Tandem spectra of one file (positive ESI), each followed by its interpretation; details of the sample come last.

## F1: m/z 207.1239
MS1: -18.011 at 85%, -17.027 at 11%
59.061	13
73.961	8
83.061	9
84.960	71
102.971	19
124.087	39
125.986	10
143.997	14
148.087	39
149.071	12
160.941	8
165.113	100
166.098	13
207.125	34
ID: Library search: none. No confident formula. By mass alone: 148.087 C8H10N3+, 124.087 C6H10N3+, 59.061 C2H7N2+. RT 993 s. Energy setting: 30.

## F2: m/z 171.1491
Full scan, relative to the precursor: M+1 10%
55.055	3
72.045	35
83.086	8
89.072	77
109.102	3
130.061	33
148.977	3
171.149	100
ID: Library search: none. No confident formula. By mass alone: 89.072 C3H9N2O+, 83.086 C6H11+, 72.045 C3H6NO+. RT 999 s. Energy setting: 30.

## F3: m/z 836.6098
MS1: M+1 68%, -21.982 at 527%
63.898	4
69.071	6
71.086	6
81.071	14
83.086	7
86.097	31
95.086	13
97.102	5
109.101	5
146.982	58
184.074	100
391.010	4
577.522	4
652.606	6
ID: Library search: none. No confident formula. By mass alone: 95.086 C7H11+, 86.097 C5H12N+, 81.071 C6H9+. RT 993 s. Energy setting: 30.

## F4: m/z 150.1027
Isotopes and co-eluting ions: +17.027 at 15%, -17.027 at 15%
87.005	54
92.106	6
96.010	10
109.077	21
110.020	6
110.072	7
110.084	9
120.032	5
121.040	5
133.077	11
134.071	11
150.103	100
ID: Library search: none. No confident formula. By mass alone: 134.071 C7H8N3+, 133.077 C8H9N2+, 109.077 C6H9N2+. RT 999 s. Energy setting: 30.

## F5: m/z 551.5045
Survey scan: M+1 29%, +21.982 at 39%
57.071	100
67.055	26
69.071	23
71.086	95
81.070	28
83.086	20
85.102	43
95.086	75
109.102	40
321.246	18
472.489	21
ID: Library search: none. No confident formula. By mass alone: 95.086 C7H11+, 71.086 C5H11+, 57.071 C4H9+. RT 999 s. Energy setting: 30.

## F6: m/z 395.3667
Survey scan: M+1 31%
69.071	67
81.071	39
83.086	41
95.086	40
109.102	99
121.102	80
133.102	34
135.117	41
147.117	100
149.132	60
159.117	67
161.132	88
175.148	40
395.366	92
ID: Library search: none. No confident formula. By mass alone: 147.117 C11H15+, 121.102 C9H13+, 109.102 C8H13+. RT 1003 s. Energy setting: 30.

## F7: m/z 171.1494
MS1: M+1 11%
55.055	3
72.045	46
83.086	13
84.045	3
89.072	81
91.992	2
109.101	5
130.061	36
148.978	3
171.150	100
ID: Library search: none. No confident formula. By mass alone: 89.072 C3H9N2O+, 83.086 C6H11+, 72.045 C3H6NO+. RT 988 s. Energy setting: 30.

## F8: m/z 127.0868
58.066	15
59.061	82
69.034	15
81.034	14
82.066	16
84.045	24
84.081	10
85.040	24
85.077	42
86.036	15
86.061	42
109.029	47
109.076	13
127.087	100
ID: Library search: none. No confident formula. By mass alone: 86.061 C4H8NO+, 85.077 C4H9N2+, 59.061 C2H7N2+. The spectrum may be mixed. RT 997 s. Energy setting: 30.

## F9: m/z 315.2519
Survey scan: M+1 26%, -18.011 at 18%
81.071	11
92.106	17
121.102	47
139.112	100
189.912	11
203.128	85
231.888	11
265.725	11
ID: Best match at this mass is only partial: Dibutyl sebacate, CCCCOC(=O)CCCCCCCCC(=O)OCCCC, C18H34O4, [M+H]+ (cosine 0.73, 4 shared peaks). No confident formula. By mass alone: 81.071 C6H9+. RT 996 s. Energy setting: 30.

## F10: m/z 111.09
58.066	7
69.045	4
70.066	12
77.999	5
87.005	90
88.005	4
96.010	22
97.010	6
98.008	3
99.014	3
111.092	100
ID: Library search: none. No confident formula. By mass alone: 58.066 C3H8N+. The spectrum may be mixed. RT 1002 s. Energy setting: 30.

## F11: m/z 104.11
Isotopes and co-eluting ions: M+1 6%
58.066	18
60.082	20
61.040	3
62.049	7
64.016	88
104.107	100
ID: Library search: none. No confident formula. RT 1001 s. Energy setting: 30.

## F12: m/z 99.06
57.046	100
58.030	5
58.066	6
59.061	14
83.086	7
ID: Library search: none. No confident formula. RT 997 s. Energy setting: 30.

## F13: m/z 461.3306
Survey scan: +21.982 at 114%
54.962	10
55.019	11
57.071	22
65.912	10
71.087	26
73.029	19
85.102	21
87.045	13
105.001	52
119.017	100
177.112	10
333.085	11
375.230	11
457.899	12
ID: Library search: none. No confident formula. By mass alone: 85.102 C6H13+, 71.087 C5H11+, 57.071 C4H9+. RT 997 s. Energy setting: 30.

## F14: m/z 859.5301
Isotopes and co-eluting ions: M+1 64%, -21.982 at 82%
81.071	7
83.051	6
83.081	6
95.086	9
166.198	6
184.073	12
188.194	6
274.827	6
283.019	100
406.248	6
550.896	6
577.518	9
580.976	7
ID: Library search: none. No confident formula. By mass alone: 95.086 C7H11+, 81.071 C6H9+. RT 987 s. Energy setting: 30.

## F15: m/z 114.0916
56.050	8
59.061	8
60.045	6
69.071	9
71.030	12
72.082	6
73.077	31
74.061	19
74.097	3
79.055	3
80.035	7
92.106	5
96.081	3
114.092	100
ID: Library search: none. No confident formula. By mass alone: 74.061 C3H8NO+, 73.077 C3H9N2+, 69.071 C5H9+. RT 1003 s. Energy setting: 30.

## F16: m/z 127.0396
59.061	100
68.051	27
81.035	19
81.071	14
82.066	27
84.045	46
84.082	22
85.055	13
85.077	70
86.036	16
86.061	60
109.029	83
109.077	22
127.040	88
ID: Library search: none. No confident formula. By mass alone: 81.035 C5H5O+. The spectrum may be mixed. RT 996 s. Energy setting: 30.

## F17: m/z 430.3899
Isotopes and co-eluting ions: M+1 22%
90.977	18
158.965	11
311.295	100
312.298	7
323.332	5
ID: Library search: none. No confident formula. RT 991 s. Energy setting: 30.

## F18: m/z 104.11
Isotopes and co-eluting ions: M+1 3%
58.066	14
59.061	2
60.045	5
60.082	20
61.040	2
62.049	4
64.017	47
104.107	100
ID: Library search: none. No confident formula. RT 986 s. Energy setting: 30.

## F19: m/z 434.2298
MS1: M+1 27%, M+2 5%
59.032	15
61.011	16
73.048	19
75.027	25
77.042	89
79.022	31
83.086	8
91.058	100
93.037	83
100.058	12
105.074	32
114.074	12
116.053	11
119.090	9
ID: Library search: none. No confident formula. By mass alone: 83.086 C6H11+. RT 1000 s. Energy setting: 30.

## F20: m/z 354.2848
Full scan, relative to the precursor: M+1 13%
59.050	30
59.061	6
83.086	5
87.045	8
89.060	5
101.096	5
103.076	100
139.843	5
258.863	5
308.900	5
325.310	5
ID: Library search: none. No confident formula. By mass alone: 103.076 C5H11O2+, 87.045 C4H7O2+, 59.050 C3H7O+. RT 990 s. Energy setting: 30.

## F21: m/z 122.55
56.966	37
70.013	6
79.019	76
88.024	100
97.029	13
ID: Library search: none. No confident formula. The spectrum may be mixed. RT 992 s. Energy setting: 30.

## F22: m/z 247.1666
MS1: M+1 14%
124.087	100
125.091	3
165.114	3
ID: Possibly a dimer of the ion at 124.087. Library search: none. No confident formula. By mass alone: 124.087 C6H10N3+. RT 988 s. Energy setting: 30.

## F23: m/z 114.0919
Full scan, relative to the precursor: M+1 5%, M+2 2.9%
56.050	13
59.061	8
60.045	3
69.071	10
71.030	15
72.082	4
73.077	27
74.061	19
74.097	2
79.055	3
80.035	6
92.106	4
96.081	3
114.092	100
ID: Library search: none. No confident formula. By mass alone: 74.061 C3H8NO+, 73.077 C3H9N2+, 56.050 C3H6N+. RT 992 s. Energy setting: 30.

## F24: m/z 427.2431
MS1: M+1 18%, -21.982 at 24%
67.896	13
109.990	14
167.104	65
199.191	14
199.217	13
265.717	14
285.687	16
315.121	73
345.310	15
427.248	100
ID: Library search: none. No confident formula. RT 996 s. Energy setting: 30.

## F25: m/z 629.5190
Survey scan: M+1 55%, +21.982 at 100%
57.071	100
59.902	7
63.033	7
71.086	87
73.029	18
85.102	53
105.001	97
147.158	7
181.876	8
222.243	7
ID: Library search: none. No confident formula. By mass alone: 85.102 C6H13+, 71.086 C5H11+, 57.071 C4H9+. RT 993 s. Energy setting: 30.

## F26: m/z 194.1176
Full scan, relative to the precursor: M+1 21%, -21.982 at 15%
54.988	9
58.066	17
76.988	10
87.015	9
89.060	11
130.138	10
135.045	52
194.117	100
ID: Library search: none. No confident formula. By mass alone: 89.060 C4H9O2+, 58.066 C3H8N+. Commonly read as 89.060 (polyethylene glycol unit), though other structures fit. RT 995 s. Energy setting: 30.

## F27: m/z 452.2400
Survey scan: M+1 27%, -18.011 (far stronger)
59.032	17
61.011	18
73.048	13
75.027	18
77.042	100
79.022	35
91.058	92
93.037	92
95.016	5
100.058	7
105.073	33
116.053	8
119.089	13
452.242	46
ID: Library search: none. No confident formula. RT 990 s. Energy setting: 30.

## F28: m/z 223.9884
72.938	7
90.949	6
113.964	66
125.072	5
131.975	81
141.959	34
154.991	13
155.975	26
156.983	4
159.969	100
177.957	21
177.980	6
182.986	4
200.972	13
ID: Reads as inorganic or metal-containing ion. The spectrum may be mixed. RT 987 s. Energy setting: 30.

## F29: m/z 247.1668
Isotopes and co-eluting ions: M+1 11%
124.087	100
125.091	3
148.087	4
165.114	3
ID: Possibly a dimer of the ion at 124.087. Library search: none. No confident formula. By mass alone: 124.087 C6H10N3+. RT 998 s. Energy setting: 30.

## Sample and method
Organism or sample type: Zea mays
Mass spectrometer: Thermo Q Exactive Orbitrap
Treatment: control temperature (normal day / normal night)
Method: positive mode
Material: Maize kernel
Time: 16 days after pollination
Sample: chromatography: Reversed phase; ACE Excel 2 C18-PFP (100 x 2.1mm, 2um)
Data set: 2014 Biotron Experiment Metabolites
